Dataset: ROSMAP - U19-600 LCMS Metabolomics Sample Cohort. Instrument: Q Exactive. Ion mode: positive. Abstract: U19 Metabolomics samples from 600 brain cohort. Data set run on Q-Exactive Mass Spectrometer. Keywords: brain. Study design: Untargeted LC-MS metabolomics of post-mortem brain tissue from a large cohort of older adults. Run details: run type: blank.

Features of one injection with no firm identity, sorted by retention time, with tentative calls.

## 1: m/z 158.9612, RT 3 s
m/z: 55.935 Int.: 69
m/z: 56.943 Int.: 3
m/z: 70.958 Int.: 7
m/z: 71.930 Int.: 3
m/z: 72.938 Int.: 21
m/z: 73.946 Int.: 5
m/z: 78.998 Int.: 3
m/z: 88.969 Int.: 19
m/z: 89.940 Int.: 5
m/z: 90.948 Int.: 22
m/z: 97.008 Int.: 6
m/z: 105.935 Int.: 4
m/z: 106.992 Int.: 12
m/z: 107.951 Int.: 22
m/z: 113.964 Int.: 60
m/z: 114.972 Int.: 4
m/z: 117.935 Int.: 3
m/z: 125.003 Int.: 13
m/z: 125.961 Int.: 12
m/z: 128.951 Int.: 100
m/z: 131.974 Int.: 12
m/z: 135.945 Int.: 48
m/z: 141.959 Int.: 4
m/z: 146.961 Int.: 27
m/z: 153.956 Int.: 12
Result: Likely inorganic or metal-containing ion. (p = 0.80)

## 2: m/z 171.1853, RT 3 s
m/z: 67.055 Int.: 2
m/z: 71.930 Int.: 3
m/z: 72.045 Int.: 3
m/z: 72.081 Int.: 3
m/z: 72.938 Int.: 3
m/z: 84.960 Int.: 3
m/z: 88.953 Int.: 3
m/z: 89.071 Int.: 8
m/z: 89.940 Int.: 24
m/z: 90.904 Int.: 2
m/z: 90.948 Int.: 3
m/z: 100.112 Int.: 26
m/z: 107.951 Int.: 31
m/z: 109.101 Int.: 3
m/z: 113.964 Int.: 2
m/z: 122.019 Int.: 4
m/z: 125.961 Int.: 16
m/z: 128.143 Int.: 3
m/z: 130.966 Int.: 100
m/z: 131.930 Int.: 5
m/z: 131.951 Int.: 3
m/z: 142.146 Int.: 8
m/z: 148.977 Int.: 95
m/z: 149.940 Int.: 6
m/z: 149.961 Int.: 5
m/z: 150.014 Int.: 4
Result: The ion is C10H23N2+. This scan alone may not settle the call. Much of the strong signal is not assigned to this ion.

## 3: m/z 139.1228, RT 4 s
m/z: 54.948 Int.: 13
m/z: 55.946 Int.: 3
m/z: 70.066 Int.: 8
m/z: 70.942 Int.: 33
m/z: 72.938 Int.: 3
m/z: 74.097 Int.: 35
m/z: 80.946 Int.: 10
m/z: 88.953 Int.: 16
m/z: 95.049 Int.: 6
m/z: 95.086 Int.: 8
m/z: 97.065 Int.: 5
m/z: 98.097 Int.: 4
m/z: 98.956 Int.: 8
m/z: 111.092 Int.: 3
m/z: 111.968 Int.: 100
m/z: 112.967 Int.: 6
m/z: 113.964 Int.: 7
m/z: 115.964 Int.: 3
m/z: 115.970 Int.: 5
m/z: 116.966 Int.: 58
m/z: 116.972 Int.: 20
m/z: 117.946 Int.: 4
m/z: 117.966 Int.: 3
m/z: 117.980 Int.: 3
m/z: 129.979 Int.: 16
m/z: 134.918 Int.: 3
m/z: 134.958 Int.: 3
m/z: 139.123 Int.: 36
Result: Best ion formula, uncertain: C8H15N2+. This ion alone may not settle the call. Much of the strong signal is not assigned to this ion.

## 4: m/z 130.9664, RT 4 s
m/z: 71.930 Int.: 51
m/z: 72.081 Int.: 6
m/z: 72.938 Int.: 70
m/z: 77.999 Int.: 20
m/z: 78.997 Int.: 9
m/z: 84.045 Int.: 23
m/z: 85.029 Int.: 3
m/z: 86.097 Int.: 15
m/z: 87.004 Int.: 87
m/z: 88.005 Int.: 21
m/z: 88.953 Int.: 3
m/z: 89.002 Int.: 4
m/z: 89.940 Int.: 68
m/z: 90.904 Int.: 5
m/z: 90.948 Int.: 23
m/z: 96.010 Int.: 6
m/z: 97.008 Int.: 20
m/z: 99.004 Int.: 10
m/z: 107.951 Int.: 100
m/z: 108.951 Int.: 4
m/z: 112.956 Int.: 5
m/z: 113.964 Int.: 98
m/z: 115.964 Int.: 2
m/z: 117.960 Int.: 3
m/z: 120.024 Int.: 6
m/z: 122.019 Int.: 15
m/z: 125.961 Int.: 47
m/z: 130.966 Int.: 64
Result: Likely iron adduct ion: FeC2H5NO2+. (p = 0.97)

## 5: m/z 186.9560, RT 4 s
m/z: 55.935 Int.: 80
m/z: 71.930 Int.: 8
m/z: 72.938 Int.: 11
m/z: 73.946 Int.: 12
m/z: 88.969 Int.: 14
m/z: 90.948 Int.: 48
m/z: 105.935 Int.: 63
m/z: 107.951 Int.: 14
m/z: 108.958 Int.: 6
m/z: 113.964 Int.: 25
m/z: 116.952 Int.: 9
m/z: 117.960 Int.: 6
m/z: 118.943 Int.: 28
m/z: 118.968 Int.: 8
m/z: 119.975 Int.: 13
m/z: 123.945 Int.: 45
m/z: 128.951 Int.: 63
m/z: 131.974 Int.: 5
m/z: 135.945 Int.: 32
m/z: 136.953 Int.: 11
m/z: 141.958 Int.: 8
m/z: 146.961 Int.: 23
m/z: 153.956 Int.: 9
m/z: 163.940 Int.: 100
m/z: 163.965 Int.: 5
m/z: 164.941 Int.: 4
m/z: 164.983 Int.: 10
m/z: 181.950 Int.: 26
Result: Likely inorganic or metal-containing ion. (p = 0.80)

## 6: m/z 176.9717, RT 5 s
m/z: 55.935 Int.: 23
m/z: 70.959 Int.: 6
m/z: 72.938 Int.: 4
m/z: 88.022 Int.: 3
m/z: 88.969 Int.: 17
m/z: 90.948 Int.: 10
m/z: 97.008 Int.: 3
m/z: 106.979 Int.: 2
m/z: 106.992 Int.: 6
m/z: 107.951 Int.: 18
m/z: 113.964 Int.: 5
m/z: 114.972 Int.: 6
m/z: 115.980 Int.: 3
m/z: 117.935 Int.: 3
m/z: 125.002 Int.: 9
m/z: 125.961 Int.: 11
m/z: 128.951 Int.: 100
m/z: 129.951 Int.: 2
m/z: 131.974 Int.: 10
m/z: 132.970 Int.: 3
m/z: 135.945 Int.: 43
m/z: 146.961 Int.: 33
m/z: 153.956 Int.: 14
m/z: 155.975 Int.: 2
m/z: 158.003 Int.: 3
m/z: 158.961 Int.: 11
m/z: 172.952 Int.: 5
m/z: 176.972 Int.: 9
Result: Likely inorganic or metal-containing ion. (p = 0.80)

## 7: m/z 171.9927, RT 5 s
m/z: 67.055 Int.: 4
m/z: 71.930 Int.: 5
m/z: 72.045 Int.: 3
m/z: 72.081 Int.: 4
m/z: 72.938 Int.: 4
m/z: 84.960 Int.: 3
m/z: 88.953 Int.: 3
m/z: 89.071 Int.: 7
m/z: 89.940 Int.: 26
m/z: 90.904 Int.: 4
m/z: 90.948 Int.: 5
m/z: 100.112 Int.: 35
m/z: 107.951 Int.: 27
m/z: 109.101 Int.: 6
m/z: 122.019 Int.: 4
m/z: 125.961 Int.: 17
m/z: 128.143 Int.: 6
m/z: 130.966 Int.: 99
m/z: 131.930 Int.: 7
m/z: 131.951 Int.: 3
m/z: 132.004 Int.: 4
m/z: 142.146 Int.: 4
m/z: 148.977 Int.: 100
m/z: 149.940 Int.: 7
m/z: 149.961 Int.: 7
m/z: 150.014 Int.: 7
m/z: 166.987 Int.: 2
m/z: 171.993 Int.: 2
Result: Likely inorganic or metal-containing ion. (p = 0.80)

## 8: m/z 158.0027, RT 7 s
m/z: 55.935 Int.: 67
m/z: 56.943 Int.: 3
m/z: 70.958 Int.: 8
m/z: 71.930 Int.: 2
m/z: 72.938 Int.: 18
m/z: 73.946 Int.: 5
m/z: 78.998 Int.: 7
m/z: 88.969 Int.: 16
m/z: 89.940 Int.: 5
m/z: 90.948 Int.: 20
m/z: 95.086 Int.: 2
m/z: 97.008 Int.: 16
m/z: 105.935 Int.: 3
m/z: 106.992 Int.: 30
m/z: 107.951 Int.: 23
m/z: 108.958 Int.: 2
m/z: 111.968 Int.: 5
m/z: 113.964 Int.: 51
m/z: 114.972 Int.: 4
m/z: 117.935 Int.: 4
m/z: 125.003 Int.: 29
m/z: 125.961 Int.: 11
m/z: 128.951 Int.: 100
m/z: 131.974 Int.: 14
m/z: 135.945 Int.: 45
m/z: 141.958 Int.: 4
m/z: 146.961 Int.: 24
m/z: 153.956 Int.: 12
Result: Likely inorganic or metal-containing ion. (p = 0.80)

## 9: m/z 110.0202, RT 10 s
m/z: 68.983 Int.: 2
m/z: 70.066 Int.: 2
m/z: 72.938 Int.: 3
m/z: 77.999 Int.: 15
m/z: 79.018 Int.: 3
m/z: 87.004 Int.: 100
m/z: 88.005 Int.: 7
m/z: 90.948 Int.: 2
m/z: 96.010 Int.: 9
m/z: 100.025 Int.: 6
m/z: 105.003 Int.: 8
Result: Likely magnesium adduct ion: MgC2H4N3O+. This scan alone may not settle the call. (p = 0.89)

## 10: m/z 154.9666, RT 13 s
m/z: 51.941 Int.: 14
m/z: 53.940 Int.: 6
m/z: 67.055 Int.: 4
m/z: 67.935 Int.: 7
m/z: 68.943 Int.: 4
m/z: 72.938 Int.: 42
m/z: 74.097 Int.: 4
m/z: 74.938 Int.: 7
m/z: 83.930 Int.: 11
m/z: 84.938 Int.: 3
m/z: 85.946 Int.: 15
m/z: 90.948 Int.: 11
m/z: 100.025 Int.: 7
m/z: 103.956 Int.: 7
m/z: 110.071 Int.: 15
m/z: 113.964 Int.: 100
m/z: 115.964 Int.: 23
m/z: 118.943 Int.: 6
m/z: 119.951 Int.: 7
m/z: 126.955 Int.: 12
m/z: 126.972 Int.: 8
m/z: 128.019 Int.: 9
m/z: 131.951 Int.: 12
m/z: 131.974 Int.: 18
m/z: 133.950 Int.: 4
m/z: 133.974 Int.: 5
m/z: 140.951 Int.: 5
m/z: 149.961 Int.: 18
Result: Likely inorganic or metal-containing ion. (p = 0.80)

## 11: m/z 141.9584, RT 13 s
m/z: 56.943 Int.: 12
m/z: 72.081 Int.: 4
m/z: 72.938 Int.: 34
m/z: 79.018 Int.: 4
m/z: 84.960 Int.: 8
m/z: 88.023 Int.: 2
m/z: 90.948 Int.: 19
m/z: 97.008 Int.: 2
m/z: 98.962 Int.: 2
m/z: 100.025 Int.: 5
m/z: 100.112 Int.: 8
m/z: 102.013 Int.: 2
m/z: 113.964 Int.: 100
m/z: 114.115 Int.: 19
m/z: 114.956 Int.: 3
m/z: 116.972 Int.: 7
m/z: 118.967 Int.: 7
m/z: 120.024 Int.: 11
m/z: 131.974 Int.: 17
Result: Likely inorganic or metal-containing ion. (p = 0.80)

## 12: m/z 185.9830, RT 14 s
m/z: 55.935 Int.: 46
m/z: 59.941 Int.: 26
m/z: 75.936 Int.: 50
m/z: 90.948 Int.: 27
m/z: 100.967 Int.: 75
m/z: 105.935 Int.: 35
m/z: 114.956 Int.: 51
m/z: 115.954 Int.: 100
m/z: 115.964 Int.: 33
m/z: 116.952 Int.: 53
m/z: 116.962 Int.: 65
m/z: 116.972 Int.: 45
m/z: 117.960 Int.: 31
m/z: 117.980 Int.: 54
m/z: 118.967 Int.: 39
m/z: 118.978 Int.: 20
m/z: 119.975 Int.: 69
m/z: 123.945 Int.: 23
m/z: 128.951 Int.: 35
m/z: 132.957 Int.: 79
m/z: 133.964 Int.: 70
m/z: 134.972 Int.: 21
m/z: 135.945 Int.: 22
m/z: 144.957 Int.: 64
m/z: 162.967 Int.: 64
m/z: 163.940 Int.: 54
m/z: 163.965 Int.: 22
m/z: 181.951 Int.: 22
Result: Likely inorganic or metal-containing ion. (p = 0.80)

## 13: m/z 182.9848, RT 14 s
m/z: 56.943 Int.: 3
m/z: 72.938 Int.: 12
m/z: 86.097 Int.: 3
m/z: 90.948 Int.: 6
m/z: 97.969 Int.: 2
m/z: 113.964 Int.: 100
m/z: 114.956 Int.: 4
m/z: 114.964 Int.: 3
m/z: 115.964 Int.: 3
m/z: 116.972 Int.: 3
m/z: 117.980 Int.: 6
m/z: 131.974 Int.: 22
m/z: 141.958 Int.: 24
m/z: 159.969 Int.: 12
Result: Likely inorganic or metal-containing ion. (p = 0.80)

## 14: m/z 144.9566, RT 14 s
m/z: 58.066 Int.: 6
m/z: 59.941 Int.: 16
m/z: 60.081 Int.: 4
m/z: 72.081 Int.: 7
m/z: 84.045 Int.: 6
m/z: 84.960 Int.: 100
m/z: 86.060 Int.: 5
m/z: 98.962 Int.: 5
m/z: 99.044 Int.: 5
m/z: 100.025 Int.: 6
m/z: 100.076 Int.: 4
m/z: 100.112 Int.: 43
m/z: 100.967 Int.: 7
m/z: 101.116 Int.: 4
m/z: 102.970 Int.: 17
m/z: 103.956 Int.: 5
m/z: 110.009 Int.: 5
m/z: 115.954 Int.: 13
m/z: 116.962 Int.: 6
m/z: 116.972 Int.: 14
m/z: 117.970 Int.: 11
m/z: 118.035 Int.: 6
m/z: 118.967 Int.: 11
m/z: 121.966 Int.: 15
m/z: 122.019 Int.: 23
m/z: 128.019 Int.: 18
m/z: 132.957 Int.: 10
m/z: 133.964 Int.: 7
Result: Likely inorganic or metal-containing ion. (p = 0.80)

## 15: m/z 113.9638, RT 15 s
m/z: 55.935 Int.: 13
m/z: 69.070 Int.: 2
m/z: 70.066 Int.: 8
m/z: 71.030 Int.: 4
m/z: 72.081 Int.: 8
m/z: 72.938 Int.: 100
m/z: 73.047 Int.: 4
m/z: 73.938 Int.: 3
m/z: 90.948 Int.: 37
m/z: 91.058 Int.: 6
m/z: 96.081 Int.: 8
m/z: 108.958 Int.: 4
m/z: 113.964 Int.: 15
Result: Likely iron adduct ion: FeC2H4NO+. (p = 0.97)

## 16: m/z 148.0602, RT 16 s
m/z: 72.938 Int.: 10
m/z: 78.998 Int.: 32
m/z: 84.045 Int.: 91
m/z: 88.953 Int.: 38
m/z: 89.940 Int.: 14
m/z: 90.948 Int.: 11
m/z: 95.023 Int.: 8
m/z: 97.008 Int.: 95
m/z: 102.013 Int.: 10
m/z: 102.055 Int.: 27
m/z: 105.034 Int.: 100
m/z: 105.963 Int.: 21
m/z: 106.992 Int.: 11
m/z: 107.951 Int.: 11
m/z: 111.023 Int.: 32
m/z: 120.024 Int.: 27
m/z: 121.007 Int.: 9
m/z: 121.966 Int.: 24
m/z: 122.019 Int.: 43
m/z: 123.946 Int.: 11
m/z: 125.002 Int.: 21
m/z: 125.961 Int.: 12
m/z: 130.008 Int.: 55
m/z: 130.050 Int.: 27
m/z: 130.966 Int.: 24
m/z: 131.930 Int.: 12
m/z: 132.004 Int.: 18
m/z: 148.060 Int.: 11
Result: The ion is C5H10NO4+. Much of the strong signal is not assigned to this ion.

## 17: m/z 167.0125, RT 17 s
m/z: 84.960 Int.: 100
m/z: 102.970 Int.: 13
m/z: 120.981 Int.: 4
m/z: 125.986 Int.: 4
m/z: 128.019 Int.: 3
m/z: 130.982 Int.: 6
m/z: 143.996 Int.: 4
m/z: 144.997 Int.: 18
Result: Likely inorganic or metal-containing ion. (p = 0.80)

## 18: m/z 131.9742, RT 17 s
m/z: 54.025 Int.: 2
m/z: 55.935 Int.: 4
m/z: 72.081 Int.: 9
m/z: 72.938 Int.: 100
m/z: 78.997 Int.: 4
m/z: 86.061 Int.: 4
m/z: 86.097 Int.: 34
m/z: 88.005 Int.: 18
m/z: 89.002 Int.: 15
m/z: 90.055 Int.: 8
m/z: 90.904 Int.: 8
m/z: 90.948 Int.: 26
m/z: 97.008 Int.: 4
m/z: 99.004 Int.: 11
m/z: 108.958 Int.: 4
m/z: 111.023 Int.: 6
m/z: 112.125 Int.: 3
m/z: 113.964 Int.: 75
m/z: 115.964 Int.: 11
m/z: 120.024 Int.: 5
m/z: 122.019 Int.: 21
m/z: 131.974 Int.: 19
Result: Likely iron adduct ion: FeC2H6NO2+. (p = 0.97)

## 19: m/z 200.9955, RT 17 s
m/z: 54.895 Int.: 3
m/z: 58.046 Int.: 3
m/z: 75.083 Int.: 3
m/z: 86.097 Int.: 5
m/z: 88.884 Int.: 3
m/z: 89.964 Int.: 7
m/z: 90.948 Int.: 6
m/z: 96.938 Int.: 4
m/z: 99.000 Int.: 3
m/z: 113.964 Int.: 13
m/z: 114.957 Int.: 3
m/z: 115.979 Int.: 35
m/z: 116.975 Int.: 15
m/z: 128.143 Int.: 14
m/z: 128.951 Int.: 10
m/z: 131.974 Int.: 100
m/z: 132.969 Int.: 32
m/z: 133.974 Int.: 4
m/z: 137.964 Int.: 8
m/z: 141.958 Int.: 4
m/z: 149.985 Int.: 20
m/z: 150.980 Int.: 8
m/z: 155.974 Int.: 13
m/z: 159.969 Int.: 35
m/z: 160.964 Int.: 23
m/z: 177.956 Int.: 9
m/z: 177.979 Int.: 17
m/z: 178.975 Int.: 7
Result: Likely inorganic or metal-containing ion. (p = 0.80)
